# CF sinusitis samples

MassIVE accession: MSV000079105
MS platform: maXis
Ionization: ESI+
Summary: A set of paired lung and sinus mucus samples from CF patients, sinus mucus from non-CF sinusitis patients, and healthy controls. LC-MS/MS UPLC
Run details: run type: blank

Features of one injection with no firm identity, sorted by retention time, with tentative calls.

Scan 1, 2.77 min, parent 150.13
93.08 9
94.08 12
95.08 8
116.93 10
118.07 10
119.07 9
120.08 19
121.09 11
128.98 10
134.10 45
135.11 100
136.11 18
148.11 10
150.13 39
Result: Ion formula probably C10H16N+. This scan alone may not settle the call. (p = 0.77)

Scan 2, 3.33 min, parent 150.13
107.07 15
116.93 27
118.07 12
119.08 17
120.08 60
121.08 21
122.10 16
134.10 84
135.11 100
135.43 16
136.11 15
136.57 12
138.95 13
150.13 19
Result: Ion formula probably C10H16N+. This scan alone may not settle the call.

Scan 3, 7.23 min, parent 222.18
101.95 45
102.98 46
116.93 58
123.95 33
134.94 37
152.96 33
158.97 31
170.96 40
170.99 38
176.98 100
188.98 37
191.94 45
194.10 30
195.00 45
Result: Ion formula probably C12H25NNaO+. Another ion of the same compound would help confirm this.

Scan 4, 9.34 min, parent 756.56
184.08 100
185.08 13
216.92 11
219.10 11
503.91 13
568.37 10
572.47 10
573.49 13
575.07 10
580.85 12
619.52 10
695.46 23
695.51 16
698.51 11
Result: Tentatively the lipid PC 34:3 (C42H78NO8P, [M+H]+). This scan alone may not settle the call. (p = 0.68)

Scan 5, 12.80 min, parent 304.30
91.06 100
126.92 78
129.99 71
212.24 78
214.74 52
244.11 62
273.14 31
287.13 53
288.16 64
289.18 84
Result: The ion is C21H38N+. This scan alone may not settle the call.
